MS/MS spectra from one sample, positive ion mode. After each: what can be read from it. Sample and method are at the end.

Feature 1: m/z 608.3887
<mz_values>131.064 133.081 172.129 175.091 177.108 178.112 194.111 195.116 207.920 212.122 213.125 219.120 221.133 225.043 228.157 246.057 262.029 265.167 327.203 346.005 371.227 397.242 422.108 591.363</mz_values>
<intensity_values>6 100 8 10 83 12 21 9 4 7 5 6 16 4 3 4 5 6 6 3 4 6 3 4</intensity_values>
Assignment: The ion is C26H58NO14+. This scan alone may not settle the call. Some main peaks are unassigned, so the spectrum may be mixed. Elutes at 289 s.

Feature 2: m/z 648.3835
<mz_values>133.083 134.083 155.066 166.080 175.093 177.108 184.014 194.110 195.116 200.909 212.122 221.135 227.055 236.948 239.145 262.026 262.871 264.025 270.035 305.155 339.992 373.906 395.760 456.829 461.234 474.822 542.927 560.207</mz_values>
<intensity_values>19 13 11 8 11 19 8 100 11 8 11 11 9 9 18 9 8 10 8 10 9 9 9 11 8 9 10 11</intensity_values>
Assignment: The ion is C28H58NO15+. This scan alone may not settle the call. Elutes at 291 s.

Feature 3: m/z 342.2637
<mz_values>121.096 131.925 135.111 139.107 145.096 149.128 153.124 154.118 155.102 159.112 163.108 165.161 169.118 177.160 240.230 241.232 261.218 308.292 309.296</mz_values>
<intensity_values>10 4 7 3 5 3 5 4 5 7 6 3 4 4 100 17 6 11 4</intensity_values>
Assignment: Tentative composition C19H36NO4+. This scan alone may not settle the call. Elutes at 447 s.

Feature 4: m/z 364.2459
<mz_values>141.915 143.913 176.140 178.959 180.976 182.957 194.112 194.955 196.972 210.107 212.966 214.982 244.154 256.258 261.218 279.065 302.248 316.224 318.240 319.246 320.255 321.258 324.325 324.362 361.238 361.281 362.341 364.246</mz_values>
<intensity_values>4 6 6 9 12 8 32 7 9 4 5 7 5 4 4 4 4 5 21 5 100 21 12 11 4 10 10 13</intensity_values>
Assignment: Tentative composition C19H35NNaO4+. Elutes at 535 s.

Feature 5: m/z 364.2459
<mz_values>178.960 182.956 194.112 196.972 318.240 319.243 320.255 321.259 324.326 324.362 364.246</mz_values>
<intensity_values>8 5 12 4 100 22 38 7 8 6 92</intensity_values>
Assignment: Tentative composition C19H35NNaO4+. Confidence 0.64. Elutes at 540 s.
Peak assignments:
364.246 = precursor
320.255 = C18H35NNaO2+ (CO2 lost)
318.240 = C18H33NNaO2+ (CH2O2 lost)

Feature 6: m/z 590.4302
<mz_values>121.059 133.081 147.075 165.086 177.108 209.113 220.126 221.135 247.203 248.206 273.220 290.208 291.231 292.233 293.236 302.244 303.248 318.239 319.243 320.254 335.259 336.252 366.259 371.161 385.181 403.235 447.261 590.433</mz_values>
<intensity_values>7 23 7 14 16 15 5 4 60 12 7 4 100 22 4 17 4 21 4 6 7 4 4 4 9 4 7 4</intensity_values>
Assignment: The ion is C31H60NO9+. Some main peaks are unassigned, so the spectrum may be mixed. Elutes at 600 s.

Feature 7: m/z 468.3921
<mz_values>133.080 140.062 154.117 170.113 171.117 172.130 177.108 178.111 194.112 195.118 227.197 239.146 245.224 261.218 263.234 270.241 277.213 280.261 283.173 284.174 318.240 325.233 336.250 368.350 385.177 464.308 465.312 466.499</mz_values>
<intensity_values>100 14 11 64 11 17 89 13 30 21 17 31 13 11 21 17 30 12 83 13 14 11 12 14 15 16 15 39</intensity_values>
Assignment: Tentative composition C24H54NO7+. This scan alone may not settle the call. Some main peaks are unassigned, so the spectrum may be mixed. Elutes at 616 s.

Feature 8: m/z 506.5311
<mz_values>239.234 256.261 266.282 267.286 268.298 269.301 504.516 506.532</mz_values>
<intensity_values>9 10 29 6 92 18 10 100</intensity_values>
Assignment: Tentative composition C34H68NO+. Elutes at 660 s.

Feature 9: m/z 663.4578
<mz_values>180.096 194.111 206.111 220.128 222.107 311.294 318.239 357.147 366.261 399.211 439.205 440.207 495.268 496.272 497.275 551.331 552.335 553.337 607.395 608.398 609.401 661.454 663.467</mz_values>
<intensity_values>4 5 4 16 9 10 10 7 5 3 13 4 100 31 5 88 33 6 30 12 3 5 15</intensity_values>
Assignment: [M+H]+ of C42H63O4P, probably Tris(2,4-di-tert-butylphenyl)phosphate, CC(C)(C)c1ccc(OP(=O)(Oc2ccc(C(C)(C)C)cc2C(C)(C)C)Oc2ccc(C(C)(C)C)cc2C(C)(C)C)c(C(C)(C)C)c1. Elutes at 705 s.

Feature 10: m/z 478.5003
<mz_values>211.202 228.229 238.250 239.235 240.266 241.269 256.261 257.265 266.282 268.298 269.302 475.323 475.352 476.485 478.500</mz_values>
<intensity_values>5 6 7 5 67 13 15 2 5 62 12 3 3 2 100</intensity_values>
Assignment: Tentative composition C32H64NO+. Elutes at 755 s.

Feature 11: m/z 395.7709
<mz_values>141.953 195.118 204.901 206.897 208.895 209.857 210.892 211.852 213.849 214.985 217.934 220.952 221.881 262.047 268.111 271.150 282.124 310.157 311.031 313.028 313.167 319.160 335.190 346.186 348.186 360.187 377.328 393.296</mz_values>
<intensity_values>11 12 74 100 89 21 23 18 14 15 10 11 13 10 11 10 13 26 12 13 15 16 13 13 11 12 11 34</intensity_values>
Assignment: Reads as inorganic or metal-containing ion. This scan alone may not settle the call. Confidence 0.75. Elutes at 886 s.

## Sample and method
Species: Aspergillus oryzae
Mass spectrometer: impact II
Sample: medium: AF6; strain: RIB40
Study: Aspergillus oryzae RIB40 in different media
